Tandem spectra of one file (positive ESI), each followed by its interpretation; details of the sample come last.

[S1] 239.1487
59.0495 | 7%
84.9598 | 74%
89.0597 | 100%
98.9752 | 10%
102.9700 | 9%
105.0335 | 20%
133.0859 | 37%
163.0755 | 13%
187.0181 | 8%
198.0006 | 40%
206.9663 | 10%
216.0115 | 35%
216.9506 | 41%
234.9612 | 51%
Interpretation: Likely pentaethylene glycol, OCCOCCOCCOCCOCCO or a close isomer (C10H22O6, [M+H]+). Some main peaks are unassigned, so the spectrum may be mixed. Retention 273 s.

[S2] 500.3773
57.0340 | 10% C3H5O+
59.0496 | 100% C3H7O+
89.0597 | 4%
99.9866 | 2%
115.0754 | 3%
117.0908 | 40% C6H13O2+
175.1328 | 18% C9H19O3+
188.1031 | 2%
233.1746 | 4%
273.7895 | 2%
376.8576 | 2%
401.7955 | 2%
404.8542 | 2%
447.3446 | 3%
Interpretation: Likely PPG (8), CC(O)COC(C)COC(C)COC(C)COC(C)COC(C)COC(C)COC(C)CO (C24H50O9, [M+NH4]+). Class: Organooxygen compounds. Retention 277 s.
Candidates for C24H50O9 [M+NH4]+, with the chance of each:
- PPG (8), CC(O)COC(C)COC(C)COC(C)COC(C)COC(C)COC(C)COC(C)CO, p=0.72
- CC(O)COC(C)COC(C)COC(C)COCC(C)OCC(C)OCC(C)OCC(C)O, p=0.06
- something else, p=0.22

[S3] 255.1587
57.0703 | 9% C4H9+
84.9597 | 7%
109.1011 | 18% C8H13+
137.0961 | 6% C9H13O+
139.0753 | 13% C8H11O2+
149.1325 | 12% C11H17+
151.1481 | 12% C11H19+
167.1430 | 9% C11H19O+
195.1378 | 100% C12H19O2+
196.1412 | 6%
204.9332 | 7%
232.9280 | 18%
250.9385 | 8%
255.1588 | 8% C14H23O4+ (precursor)
Interpretation: Likely formula C14H22O4 ([M+H]+, ion C14H23O4+). Retention 282 s.

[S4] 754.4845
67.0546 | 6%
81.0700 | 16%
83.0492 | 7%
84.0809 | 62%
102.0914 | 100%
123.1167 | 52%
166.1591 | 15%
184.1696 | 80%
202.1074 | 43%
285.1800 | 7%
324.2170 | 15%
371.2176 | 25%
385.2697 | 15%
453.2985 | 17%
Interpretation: Fragments with one fitting formula: 166.1591 C11H20N+, 123.1167 C9H15+, 102.0914 C5H12NO+, 84.0809 C5H10N+, 83.0492 C5H7O+, 81.0700 C6H9+, 67.0546 C5H7+. Ranked ion formulas (unconfirmed): C39H68N3O11+ (90% of fragment height). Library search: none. Retention 294 s.

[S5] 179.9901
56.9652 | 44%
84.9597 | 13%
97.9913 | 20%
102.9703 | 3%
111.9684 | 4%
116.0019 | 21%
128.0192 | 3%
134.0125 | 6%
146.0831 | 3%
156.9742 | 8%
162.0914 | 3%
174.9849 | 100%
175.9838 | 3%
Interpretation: Probably not a sample metabolite as such: calcium adduct ion, CaC5H6N3S+. Retention 286 s.

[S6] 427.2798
58.0656 | 100% C3H8N+
67.0546 | 2%
81.0700 | 14% C6H9+
84.0809 | 8% C5H10N+
89.0598 | 3%
123.1167 | 35% C9H15+
140.1433 | 23% C9H18N+
156.1381 | 3%
232.9279 | 7%
250.9391 | 5%
258.1696 | 16% C13H24NO4+
380.2795 | 13%
381.2824 | 3%
427.2802 | 71% C22H39N2O6+ (precursor)
Interpretation: Likely formula C22H38N2O6 ([M+H]+, ion C22H39N2O6+). Retention 279 s.

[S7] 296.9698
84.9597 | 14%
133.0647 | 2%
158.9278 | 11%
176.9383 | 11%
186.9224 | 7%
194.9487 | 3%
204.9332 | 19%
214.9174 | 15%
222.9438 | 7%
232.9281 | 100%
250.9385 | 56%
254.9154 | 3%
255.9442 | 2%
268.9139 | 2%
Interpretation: Likely inorganic or metal-containing ion. Retention 285 s.

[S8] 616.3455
73.0287 | 31% C3H5O2+
80.0547 | 10%
81.0699 | 21% C6H9+
87.0440 | 24% C4H7O2+
89.0597 | 100%
102.0676 | 20%
102.0914 | 60% C5H12NO+
123.1168 | 25% C9H15+
133.0857 | 50%
177.1117 | 10%
183.1381 | 31% C11H19O2+
202.1081 | 20% C9H16NO4+
371.2169 | 10%
616.3547 | 35%
Interpretation: Tentative composition C32H51NNaO9+. This ion alone may not settle the call. Retention 279 s.

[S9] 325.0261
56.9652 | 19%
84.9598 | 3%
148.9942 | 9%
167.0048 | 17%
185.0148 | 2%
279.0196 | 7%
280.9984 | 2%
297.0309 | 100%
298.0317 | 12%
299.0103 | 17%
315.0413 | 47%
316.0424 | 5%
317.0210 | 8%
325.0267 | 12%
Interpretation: Probably not a sample metabolite as such: calcium adduct ion, CaC9H17O8S+. Retention 277 s.

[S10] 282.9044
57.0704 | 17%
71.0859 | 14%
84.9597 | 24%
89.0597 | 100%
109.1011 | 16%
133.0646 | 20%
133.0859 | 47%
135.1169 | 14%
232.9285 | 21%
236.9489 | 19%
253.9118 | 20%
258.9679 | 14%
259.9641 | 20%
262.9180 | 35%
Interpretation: Likely inorganic or metal-containing ion. A better scan would help confirm this. Retention 288 s.

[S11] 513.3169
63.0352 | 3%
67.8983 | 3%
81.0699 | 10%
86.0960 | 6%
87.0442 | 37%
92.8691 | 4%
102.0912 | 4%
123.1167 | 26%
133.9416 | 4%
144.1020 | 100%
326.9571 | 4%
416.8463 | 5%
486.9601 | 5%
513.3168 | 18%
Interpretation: Fragments with one fitting formula: 144.1020 C7H14NO2+, 123.1167 C9H15+, 87.0442 C4H7O2+, 86.0960 C5H12N+, 81.0699 C6H9+. Ranked ion formulas (unconfirmed): C26H45N2O8+ (67% of fragment height). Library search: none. Retention 292 s.

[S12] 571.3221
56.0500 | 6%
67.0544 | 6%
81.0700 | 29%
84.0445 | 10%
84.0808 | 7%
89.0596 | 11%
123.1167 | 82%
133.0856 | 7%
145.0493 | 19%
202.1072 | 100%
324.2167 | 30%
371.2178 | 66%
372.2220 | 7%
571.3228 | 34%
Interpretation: Fragments with one fitting formula: 123.1167 C9H15+, 89.0596 C4H9O2+, 84.0808 C5H10N+, 84.0445 C4H6NO+, 81.0700 C6H9+, 67.0544 C5H7+, 56.0500 C3H6N+. Ranked ion formulas (unconfirmed): C28H47N2O10+ (100% of fragment height). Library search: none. Retention 280 s.

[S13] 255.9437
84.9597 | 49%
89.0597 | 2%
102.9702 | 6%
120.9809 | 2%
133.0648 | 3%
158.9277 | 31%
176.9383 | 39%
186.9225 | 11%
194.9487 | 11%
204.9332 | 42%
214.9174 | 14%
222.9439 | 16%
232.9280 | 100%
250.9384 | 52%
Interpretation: Likely inorganic or metal-containing ion. Retention 289 s.

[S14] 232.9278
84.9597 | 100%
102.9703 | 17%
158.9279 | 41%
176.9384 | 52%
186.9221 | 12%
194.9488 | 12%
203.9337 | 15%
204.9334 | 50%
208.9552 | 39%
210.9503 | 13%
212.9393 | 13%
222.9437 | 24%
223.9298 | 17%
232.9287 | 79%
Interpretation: Likely inorganic or metal-containing ion. Retention 278 s.

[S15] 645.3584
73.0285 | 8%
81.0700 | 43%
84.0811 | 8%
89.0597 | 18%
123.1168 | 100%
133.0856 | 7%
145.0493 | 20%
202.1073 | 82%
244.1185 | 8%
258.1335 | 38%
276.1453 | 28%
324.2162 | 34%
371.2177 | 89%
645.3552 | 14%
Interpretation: Fragments with one fitting formula: 123.1168 C9H15+, 89.0597 C4H9O2+, 84.0811 C5H10N+, 81.0700 C6H9+, 73.0285 C3H5O2+. Ranked ion formulas (unconfirmed): C31H53N2O12+ (97% of fragment height). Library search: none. Retention 286 s.

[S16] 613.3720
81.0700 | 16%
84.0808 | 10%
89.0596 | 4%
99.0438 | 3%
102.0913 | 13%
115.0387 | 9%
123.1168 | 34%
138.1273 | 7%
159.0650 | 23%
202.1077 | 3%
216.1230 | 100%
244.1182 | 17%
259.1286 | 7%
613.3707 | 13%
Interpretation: Fragments with one fitting formula: 138.1273 C9H16N+, 123.1168 C9H15+, 115.0387 C5H7O3+, 84.0808 C5H10N+, 81.0700 C6H9+. No confident formula. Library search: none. Retention 274 s.

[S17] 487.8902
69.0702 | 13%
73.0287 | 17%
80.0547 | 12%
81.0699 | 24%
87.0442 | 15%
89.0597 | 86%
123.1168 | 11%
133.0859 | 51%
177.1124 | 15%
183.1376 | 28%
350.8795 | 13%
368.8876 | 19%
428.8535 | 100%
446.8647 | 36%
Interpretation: Likely inorganic or metal-containing ion. Retention 282 s.

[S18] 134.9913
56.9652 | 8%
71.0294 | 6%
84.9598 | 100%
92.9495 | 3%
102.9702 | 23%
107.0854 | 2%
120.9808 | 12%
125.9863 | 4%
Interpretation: Likely inorganic or metal-containing ion. Retention 282 s.

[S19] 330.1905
57.0703 | 6% C4H9+
72.0810 | 15% C4H10N+
74.0602 | 11% C3H8NO+
81.0700 | 18% C6H9+
90.9767 | 4%
98.0600 | 9% C5H8NO+
100.0756 | 11% C5H10NO+
101.0234 | 8% C4H5O3+
115.0389 | 100% C5H7O3+
123.1167 | 46% C9H15+
142.0862 | 5% C7H12NO2+
172.0606 | 12% C7H10NO4+
190.0709 | 45% C7H12NO5+
330.1919 | 10% C16H28NO6+ (precursor)
Interpretation: Tentative composition C16H28NO6+. Retention 278 s.

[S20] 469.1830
69.0336 | 1%
81.0335 | 1% C5H5O+
81.0698 | 1%
83.0493 | 1%
100.0756 | 1%
111.0440 | 1%
133.0648 | 27% C9H9O+
151.0743 | 1%
297.1317 | 1%
301.1038 | 1% C15H18NaO5+
319.1151 | 11% C15H20NaO6+
371.2196 | 1%
451.1747 | 1% C24H28NaO7+
469.1831 | 100% C24H30NaO8+ (precursor)
Interpretation: Tentative composition C24H30NaO8+. Retention 279 s.

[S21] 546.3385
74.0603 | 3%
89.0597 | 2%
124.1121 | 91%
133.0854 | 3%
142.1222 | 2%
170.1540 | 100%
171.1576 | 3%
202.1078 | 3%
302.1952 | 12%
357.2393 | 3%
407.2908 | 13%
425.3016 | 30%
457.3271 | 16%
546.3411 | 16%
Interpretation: Fragments with one fitting formula: 170.1540 C10H20NO+, 124.1121 C8H14N+. Ranked ion formulas (unconfirmed): C26H48N3O9+ (90% of fragment height). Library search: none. Retention 292 s.

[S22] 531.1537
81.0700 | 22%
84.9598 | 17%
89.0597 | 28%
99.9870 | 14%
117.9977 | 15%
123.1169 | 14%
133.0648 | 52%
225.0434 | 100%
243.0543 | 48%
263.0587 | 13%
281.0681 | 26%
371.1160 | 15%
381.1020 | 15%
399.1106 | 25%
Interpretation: Mass differences fit C5H8O4 to 399.1106. Fragments with one fitting formula: 123.1169 C9H15+, 89.0597 C4H9O2+, 81.0700 C6H9+. No confident formula. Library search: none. Retention 289 s.

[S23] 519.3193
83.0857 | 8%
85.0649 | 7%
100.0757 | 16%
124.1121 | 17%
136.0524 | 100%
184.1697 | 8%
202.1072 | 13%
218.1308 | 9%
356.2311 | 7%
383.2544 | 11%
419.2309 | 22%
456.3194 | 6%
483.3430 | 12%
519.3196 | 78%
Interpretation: Mass differences fit HCl to 483.3430. Fragments with one fitting formula: 124.1121 C8H14N+, 100.0757 C5H10NO+, 85.0649 C5H9O+, 83.0857 C6H11+. Ranked ion formulas (unconfirmed): C25H48N2O7P+ (94% of fragment height). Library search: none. Retention 293 s.

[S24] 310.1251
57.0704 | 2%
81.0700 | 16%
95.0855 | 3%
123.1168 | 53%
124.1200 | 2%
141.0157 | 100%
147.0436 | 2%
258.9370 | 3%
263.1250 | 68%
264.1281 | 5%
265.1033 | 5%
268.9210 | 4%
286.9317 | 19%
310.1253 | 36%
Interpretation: Fragments with one fitting formula: 123.1168 C9H15+, 81.0700 C6H9+. No confident formula. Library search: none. Retention 283 s.

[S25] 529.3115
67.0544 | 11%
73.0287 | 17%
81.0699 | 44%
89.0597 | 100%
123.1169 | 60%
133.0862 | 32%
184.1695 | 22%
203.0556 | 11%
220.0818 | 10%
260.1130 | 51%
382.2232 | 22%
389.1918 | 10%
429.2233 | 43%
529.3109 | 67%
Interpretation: Fragments with one fitting formula: 133.0862 C6H13O3+, 123.1169 C9H15+, 89.0597 C4H9O2+, 81.0699 C6H9+, 73.0287 C3H5O2+, 67.0544 C5H7+. Ranked ion formulas (unconfirmed): C26H45N2O9+ (100% of fragment height). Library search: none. Retention 271 s.

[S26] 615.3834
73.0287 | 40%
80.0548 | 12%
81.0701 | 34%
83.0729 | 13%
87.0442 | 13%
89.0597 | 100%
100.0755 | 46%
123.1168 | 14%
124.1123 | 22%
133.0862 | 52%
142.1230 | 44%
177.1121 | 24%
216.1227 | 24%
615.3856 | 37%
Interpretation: Fragments with one fitting formula: 142.1230 C8H16NO+, 133.0862 C6H13O3+, 124.1123 C8H14N+, 123.1168 C9H15+, 89.0597 C4H9O2+, 87.0442 C4H7O2+, 81.0701 C6H9+, 73.0287 C3H5O2+. No confident formula. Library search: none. Retention 272 s.

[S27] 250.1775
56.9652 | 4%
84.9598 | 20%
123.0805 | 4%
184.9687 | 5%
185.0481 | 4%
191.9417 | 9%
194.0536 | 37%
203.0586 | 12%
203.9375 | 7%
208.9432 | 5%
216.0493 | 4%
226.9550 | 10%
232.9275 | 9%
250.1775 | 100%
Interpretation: The ion is C13H25NNaO2+. This ion alone may not settle the call. Retention 281 s.

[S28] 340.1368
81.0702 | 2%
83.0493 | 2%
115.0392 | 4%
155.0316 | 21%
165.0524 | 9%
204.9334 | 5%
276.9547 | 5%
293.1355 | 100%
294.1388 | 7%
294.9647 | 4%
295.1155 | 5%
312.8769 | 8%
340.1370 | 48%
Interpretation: Tentative composition C14H23NNaO7+. Retention 293 s.

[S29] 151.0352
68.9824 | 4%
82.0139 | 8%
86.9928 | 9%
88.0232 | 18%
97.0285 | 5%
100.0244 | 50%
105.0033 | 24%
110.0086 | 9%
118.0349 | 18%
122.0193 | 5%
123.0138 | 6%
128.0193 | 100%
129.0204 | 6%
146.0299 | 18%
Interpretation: Probably not a sample metabolite as such: magnesium adduct ion, MgC5H7N2O2+. Retention 293 s.

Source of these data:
Instrument: Q Exactive
Study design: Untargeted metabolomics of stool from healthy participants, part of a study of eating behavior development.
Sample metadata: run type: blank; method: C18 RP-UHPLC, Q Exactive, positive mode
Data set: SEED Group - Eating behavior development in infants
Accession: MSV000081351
